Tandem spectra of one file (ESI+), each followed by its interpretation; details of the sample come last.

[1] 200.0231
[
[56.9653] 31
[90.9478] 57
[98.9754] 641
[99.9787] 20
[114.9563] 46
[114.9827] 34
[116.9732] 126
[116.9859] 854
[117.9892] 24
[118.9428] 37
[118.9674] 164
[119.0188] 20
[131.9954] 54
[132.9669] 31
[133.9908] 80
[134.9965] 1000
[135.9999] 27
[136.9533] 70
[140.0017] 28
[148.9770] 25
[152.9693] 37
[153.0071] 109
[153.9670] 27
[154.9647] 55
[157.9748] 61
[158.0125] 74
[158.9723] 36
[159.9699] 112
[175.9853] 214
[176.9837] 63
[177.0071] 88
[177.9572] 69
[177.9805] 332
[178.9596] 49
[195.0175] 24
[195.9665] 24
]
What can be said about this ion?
Reads as calcium adduct ion (CaC6H10NO4+). It comes off at 7 s.

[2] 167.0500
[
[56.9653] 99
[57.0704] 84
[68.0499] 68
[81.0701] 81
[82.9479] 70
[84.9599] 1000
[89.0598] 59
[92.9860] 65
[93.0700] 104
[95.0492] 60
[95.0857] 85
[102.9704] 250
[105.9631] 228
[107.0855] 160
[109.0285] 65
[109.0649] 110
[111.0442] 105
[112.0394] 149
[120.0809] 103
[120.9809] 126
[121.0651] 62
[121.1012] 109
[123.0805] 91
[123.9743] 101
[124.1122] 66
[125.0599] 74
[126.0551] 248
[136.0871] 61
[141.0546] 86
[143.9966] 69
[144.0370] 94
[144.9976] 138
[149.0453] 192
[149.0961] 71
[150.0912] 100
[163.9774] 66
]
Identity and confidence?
By mass alone: 120.0809 C8H10N+, 93.0700 C7H9+, 89.0598 C4H9O2+. Formula: undetermined. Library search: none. It comes off at 10 s.

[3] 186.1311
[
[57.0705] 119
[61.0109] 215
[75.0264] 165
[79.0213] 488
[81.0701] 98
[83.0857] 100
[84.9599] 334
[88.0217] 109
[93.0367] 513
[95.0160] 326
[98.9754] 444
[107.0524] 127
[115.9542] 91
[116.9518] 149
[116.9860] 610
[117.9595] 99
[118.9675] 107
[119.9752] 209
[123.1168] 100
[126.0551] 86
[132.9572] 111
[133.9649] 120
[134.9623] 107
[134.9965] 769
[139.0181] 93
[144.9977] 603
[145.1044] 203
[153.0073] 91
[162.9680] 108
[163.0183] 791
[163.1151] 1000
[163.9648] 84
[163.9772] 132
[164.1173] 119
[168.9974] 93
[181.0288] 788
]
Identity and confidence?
By mass alone: 123.1168 C9H15+, 83.0857 C6H11+, 81.0701 C6H9+, 57.0705 C4H9+. Formula: undetermined. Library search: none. It comes off at 10 s.

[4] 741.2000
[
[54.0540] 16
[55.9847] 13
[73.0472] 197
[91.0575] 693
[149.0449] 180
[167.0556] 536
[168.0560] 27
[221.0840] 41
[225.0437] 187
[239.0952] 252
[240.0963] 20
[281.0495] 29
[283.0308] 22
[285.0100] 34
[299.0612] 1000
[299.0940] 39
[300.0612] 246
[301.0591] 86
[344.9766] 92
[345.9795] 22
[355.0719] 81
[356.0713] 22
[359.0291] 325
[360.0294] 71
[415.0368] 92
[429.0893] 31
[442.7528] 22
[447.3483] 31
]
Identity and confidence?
Reads as siloxane background ion. It comes off at 4 s.

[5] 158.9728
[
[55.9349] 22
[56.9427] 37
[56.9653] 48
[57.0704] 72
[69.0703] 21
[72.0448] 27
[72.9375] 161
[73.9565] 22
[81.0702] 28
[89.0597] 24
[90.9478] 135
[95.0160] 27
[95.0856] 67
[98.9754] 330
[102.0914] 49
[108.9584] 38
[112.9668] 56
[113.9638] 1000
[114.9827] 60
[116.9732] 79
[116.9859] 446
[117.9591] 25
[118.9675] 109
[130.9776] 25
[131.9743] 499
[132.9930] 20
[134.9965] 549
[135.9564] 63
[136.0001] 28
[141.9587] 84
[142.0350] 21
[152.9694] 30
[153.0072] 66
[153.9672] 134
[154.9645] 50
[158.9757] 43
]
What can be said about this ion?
Reads as inorganic or metal-containing ion. It comes off at 11 s.

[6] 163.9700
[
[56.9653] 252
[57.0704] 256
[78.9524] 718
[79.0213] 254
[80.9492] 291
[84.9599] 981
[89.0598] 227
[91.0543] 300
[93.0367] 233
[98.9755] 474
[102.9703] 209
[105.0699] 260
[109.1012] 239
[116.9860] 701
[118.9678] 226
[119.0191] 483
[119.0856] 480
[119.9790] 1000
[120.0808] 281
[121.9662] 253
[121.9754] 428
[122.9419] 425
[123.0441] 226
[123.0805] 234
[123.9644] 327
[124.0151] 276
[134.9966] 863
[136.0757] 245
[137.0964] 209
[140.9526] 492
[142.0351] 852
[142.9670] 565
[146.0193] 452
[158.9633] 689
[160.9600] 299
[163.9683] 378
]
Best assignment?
Losses from the precursor: CO2 to 119.9790. Formula: undetermined. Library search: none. It comes off at 9 s.

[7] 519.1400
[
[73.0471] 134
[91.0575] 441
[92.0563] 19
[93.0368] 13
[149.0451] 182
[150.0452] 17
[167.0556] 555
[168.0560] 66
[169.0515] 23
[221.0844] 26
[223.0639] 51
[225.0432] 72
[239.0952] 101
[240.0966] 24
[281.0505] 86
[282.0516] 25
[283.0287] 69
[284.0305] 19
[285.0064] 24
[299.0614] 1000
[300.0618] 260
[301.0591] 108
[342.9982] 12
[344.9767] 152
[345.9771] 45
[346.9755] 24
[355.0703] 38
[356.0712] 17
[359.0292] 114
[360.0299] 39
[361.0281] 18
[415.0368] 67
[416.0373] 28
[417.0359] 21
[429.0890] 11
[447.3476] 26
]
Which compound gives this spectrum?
Reads as siloxane background ion. It comes off at 3 s.

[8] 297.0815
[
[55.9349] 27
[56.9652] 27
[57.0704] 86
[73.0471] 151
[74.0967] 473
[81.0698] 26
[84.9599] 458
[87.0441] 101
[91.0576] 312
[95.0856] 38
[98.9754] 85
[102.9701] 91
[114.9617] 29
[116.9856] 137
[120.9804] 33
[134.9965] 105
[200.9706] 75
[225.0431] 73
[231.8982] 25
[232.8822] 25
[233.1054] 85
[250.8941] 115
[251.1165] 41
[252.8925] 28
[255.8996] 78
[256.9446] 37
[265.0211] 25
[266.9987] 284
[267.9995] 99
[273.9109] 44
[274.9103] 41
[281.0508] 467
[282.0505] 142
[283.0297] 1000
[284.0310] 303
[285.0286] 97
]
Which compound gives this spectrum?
By mass alone: 87.0441 C4H7O2+, 74.0967 C4H12N+, 57.0704 C4H9+. Formula: undetermined. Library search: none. It comes off at 9 s.

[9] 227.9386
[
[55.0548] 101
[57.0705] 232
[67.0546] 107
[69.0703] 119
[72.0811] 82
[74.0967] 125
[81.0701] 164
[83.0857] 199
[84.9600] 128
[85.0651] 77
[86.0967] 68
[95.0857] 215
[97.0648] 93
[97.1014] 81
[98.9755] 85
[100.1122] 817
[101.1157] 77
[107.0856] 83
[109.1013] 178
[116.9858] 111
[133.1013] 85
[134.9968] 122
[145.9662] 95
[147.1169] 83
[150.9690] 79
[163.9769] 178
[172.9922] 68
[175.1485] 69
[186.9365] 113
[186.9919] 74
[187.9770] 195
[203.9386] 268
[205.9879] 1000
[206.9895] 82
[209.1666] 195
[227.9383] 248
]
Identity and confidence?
Formula: undetermined. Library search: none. It comes off at 10 s.

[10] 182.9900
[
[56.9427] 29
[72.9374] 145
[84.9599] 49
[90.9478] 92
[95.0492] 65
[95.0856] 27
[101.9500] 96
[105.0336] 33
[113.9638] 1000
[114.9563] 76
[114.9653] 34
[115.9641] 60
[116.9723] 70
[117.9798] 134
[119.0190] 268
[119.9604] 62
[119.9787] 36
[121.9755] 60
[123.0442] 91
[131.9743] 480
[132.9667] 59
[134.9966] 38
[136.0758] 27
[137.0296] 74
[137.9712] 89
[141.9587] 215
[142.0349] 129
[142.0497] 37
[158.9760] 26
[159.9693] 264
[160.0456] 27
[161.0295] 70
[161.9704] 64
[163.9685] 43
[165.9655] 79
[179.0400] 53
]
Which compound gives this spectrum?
Reads as inorganic or metal-containing ion. It comes off at 7 s.

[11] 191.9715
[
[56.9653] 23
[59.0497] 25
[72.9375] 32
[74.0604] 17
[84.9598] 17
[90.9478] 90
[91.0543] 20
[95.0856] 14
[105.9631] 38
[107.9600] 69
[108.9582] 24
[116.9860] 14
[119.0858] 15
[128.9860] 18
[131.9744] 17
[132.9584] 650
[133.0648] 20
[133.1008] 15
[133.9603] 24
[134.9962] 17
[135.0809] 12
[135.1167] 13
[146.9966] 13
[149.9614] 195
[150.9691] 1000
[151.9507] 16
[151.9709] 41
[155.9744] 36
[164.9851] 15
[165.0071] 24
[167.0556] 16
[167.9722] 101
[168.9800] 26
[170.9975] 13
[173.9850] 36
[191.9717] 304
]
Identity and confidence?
Reads as inorganic or metal-containing ion. It comes off at 9 s.

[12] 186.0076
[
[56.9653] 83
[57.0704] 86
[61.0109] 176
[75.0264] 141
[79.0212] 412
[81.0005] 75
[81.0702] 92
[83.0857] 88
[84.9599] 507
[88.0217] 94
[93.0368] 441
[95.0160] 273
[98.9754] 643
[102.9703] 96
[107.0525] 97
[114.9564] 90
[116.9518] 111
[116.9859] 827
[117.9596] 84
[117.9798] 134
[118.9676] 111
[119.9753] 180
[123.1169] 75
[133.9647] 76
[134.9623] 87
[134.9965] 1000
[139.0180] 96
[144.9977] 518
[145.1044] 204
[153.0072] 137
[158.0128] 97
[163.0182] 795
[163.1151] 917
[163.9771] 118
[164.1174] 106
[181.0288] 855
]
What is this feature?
Formula: undetermined. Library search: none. It comes off at 9 s.

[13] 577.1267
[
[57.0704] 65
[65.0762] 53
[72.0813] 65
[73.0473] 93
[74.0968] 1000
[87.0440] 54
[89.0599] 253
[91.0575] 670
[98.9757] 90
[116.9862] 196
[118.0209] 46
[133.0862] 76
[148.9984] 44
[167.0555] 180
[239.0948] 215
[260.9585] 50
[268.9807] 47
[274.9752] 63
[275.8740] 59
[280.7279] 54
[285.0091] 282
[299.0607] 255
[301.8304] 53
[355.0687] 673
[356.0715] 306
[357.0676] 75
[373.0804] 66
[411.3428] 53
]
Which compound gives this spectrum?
By mass alone: 89.0599 C4H9O2+, 87.0440 C4H7O2+, 74.0968 C4H12N+, 72.0813 C4H10N+, 57.0704 C4H9+. Formula: undetermined. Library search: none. It comes off at 5 s.

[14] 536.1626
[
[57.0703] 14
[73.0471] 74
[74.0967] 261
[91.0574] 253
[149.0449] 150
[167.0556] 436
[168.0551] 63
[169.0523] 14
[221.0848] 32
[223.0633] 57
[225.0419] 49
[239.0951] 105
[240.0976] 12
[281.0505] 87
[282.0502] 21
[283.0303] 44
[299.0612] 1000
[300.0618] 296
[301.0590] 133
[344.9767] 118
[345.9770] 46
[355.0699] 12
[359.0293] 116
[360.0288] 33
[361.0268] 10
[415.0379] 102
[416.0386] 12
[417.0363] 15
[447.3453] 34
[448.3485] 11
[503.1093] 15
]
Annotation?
Reads as siloxane background ion. It comes off at 9 s.

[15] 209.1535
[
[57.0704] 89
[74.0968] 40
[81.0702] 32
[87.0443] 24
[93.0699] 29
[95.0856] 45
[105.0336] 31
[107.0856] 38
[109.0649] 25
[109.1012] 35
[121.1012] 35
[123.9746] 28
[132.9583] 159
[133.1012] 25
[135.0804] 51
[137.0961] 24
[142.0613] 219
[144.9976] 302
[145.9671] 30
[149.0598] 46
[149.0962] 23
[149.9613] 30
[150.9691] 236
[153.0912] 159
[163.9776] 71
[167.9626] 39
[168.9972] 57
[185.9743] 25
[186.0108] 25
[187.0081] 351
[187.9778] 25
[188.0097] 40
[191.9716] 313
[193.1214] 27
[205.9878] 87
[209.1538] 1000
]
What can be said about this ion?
Ion C13H21O2+, likely [M+H]+ of C13H20O2; structure open. Some main peaks are unassigned, so the spectrum may be mixed. It comes off at 10 s.

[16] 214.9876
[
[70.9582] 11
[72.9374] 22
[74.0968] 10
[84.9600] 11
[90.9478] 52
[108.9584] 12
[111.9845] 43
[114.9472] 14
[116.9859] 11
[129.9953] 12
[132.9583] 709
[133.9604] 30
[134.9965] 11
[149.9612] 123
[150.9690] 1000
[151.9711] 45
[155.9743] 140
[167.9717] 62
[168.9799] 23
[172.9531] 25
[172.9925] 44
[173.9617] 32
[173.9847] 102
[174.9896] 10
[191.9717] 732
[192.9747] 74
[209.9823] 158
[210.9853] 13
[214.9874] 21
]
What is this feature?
Reads as inorganic or metal-containing ion. It comes off at 8 s.

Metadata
Instrument: Q Exactive
Preparation in this study: Thermo Vanquish UHPLC coupled to Q Exactive, data-dependent acquisition, positive ionisation mode.
Sample: method: Q Exactive, Vanquish, DDA, positive mode
Title: cyclic peptide 94NPD2 - positive mode
